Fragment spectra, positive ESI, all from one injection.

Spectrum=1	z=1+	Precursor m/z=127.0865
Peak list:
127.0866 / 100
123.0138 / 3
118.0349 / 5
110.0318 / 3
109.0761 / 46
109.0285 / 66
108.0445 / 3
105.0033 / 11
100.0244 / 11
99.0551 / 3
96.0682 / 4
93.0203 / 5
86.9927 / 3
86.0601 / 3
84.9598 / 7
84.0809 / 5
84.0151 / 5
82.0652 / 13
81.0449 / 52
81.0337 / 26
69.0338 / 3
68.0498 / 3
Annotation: Neutral losses: H2O to 109.0761, CH3NO to 82.0652, C2H6O to 81.0449. Ion C6H11N2O+, likely [M+H]+ of C6H10N2O; structure open. RT 16 s.

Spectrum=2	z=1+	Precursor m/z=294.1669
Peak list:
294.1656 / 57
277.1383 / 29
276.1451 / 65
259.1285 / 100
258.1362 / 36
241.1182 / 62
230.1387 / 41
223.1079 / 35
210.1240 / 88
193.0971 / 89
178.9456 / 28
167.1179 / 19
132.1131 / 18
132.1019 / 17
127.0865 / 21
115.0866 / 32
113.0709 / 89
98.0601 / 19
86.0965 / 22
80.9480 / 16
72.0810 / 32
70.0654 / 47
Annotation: Small ions: 132.1131 C5H14N3O+, 115.0866 C5H11N2O+, 113.0709 C5H9N2O+, 98.0601 C5H8NO+, 86.0965 C5H12N+, 72.0810 C4H10N+, 70.0654 C4H8N+. Often a marker: 86.0965 (leucine or isoleucine immonium), 70.0654 (proline immonium); isomers are possible. Tentative formulas, best first: C11H24N3O6+, score 0.41. RT 17 s.

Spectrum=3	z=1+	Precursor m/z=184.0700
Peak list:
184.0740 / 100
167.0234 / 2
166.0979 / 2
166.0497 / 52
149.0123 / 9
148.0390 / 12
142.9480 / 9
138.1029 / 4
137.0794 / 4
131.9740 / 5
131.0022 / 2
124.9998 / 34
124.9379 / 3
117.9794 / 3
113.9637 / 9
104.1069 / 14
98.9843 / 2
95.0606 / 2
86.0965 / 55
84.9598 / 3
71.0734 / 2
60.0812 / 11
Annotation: Small ions: 60.0812 C3H10N+. RT 18 s.

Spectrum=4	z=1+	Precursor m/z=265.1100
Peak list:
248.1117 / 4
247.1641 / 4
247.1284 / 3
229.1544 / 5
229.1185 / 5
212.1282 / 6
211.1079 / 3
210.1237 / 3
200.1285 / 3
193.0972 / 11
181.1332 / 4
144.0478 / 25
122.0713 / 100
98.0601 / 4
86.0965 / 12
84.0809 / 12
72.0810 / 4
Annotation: Ion formula C12H17N4OS+; adduct and structure open. Class: Diazines. A better scan would help confirm this. RT 18 s.

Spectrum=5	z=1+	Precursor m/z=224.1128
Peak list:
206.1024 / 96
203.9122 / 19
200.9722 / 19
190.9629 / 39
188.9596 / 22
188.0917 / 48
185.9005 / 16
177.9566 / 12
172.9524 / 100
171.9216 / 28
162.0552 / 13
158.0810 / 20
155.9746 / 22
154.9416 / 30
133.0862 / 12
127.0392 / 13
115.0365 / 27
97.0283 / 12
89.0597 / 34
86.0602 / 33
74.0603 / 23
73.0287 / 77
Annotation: Neutral losses: H2O to 206.1024, 2 H2O to 188.0917. Tentative composition C8H18NO6+. RT 20 s.

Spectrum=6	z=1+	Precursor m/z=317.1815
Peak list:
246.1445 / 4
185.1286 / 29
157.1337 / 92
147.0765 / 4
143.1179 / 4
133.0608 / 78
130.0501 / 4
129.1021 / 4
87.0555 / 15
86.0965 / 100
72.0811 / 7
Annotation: Tentatively Ile-Ala-Asn, CCC(C)C(N)C(=O)NC(C)C(=O)NC(CC(N)=O)C(=O)O or a related isomer (C13H24N4O5, [M+H]+). Class: Polypeptides. RT 25 s.
Candidates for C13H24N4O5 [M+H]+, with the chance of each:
- Ile-Ala-Asn, CCC(C)C(N)C(=O)NC(C)C(=O)NC(CC(N)=O)C(=O)O (41%)
- something else (59%)

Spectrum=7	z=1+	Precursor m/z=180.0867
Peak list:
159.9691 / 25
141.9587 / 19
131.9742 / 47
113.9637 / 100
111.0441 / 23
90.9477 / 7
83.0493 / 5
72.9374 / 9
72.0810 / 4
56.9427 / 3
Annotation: Likely inorganic or metal-containing ion. RT 52 s.

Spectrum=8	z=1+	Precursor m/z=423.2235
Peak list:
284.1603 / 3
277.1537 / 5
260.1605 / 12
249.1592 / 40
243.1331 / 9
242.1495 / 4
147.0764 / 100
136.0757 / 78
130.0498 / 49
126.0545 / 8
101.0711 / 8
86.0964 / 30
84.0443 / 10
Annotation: Tentatively Tyr-Leu-Gln, CC(C)CC(NC(=O)C(N)Cc1ccc(O)cc1)C(=O)NC(CCC(N)=O)C(=O)O or a related isomer (C20H30N4O6, [M+H]+). RT 55 s.
Candidates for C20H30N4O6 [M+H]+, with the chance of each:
- Tyr-Leu-Gln, CC(C)CC(NC(=O)C(N)Cc1ccc(O)cc1)C(=O)NC(CCC(N)=O)C(=O)O (18%)
- something else (82%)

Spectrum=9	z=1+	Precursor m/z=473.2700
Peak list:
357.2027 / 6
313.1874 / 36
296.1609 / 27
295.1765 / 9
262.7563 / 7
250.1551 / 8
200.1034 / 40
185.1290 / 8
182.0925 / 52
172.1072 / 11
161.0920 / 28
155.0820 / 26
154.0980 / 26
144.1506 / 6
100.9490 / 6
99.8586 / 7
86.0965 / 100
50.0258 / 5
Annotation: Small ions: 172.1072 C7H14N3O2+, 161.0920 C6H13N2O3+, 86.0965 C5H12N+. Often a marker: 86.0965 (leucine or isoleucine immonium); isomers are possible. RT 66 s.

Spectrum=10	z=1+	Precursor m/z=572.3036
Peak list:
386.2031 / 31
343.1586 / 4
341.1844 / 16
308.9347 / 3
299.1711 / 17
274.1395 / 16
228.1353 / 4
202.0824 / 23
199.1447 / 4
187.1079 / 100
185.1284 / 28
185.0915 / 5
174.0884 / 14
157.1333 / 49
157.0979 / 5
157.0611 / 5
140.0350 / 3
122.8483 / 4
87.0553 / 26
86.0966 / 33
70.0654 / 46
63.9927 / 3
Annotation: Small ions: 87.0553 C3H7N2O+, 86.0966 C5H12N+, 70.0654 C4H8N+. Often a marker: 86.0966 (leucine or isoleucine immonium), 70.0654 (proline immonium); isomers are possible. RT 74 s.

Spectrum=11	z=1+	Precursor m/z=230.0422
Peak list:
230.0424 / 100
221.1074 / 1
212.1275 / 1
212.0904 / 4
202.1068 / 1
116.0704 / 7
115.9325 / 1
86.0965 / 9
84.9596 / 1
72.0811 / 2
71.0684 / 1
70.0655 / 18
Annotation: Ion formula C10H9NNaO4+; adduct and structure open. This ion alone may not settle the call. RT 83 s.

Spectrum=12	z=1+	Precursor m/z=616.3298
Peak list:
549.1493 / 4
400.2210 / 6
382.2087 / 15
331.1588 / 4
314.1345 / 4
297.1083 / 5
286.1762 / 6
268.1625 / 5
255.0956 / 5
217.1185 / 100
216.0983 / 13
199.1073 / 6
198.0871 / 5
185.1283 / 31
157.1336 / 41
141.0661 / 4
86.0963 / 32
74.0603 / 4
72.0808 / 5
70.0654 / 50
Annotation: Small ions: 157.1336 C8H17N2O+, 86.0963 C5H12N+, 70.0654 C4H8N+. Often a marker: 86.0963 (leucine or isoleucine immonium), 70.0654 (proline immonium); isomers are possible. RT 88 s.

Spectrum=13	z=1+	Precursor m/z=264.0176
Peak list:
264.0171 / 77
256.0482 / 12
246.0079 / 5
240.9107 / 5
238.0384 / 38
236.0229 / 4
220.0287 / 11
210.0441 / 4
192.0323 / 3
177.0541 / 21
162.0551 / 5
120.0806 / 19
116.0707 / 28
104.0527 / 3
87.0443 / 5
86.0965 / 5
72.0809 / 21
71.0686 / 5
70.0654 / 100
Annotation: Neutral losses: CO2 to 220.0287. Small ions: 87.0443 C4H7O2+, 70.0654 C4H8N+. Often a marker: 70.0654 (proline immonium); isomers are possible. RT 90 s.

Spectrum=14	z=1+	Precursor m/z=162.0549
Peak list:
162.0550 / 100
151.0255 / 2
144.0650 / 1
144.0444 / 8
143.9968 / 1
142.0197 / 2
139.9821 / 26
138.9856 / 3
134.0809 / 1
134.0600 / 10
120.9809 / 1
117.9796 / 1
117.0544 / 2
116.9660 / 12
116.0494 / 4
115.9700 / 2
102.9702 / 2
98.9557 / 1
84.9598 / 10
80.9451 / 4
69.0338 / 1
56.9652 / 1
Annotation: Neutral losses: H2O to 144.0444, CO to 134.0600, CH2O2 to 116.0494. Ion formula C9H8NO2+; adduct and structure open. Possibly formed in the source. RT 92 s.

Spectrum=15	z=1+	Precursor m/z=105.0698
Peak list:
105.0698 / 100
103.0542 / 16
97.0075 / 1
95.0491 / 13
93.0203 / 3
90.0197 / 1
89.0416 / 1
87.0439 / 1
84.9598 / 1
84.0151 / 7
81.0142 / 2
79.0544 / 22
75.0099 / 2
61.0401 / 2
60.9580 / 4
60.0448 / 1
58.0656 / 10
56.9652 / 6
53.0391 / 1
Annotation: Ion formula C8H9+; adduct and structure open. RT 93 s.

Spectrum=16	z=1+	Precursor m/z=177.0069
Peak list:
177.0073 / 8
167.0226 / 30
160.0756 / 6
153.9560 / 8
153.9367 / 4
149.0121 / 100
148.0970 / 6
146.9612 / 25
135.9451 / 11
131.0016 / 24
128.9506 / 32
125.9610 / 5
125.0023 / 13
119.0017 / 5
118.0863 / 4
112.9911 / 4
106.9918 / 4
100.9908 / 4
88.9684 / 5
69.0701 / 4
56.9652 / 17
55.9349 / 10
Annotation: Likely metal adduct ion. RT 93 s.

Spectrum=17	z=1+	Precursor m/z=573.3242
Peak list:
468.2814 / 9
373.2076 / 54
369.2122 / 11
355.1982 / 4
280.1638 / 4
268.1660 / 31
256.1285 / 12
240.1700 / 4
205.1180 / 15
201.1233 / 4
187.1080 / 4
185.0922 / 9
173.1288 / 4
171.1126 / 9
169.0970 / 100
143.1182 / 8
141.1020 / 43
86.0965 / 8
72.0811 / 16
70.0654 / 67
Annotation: Small ions: 143.1182 C7H15N2O+, 86.0965 C5H12N+, 72.0811 C4H10N+, 70.0654 C4H8N+. Often a marker: 70.0654 (proline immonium); isomers are possible. Tentative formulas, best first: C25H45N6O9+, score 0.11. RT 94 s.

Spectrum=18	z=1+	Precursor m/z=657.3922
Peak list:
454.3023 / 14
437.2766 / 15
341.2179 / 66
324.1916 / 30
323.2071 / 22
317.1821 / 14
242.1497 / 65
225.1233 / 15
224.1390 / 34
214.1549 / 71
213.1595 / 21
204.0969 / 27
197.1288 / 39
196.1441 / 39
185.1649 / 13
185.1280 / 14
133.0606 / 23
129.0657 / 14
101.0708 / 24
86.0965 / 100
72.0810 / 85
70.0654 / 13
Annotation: Tentative composition C29H53N8O9+. RT 115 s.
Candidates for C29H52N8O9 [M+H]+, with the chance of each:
- CCC(C)C(NC(=O)C(NC(=O)C(CC(C)C)NC(=O)C(N)CCC(N)=O)C(C)C)C(=O)NC(C)C(=O)NC(CC(N)=O)C(=O)O (22%)
- something else (78%)

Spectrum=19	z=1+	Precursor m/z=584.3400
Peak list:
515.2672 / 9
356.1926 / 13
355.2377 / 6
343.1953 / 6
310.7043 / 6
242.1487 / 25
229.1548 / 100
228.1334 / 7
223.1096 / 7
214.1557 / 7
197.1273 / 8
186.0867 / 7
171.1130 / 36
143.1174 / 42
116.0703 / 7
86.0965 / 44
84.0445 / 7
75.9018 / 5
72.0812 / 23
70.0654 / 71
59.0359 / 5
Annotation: Ion C26H46N7O8+, likely [M+H]+ of C26H45N7O8; structure open. A better scan would help confirm this. RT 116 s.

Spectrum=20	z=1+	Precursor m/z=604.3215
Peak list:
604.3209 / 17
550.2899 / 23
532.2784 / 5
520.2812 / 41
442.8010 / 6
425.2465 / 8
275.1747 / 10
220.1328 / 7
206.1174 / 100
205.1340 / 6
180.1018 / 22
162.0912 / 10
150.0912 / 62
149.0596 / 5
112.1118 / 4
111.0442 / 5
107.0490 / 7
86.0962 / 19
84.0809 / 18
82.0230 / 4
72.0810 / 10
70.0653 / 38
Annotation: Neutral losses: 3 H2O to 550.2899. Small ions: 111.0442 C6H7O2+, 86.0962 C5H12N+, 84.0809 C5H10N+, 72.0810 C4H10N+, 70.0653 C4H8N+. Often a marker: 86.0962 (leucine or isoleucine immonium), 84.0809 (lysine or pipecolate immonium), 70.0653 (proline immonium); isomers are possible. RT 119 s.

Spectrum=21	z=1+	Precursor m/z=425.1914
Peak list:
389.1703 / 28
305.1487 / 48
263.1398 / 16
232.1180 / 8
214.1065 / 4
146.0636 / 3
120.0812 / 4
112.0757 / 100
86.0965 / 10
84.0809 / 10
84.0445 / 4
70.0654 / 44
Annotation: Neutral losses: 2 H2O to 389.1703, C6H10O5 to 263.1398. Ion C20H29N2O8+, likely [M+H]+ of C20H28N2O8; structure open. RT 122 s.
Candidates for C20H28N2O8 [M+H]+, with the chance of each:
- O=C(O)C(Cc1ccccc1)NC(=O)C1CCCN1CC1(O)OC(CO)C(O)C1O (in silico) (12%)
- O=C(O)C(Cc1ccccc1)NC(=O)C1CCCN1C1OC(CO)C(O)C(O)C1O (in silico) (4%)
- something else (84%)

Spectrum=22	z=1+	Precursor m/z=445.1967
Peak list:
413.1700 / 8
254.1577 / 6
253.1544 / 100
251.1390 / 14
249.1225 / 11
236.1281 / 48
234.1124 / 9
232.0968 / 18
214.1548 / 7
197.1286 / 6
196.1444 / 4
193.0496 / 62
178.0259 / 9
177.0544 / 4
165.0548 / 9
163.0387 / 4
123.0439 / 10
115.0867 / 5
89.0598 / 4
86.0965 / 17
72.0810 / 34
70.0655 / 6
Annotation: Tentative composition C23H29N2O7+. RT 124 s.

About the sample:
Source given for the study: environmental samples
Instrument: Q Exactive
Preparation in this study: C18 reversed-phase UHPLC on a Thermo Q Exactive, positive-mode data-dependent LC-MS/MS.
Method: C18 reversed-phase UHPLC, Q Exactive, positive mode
Dataset: EMP 500 Metabolomics
MassIVE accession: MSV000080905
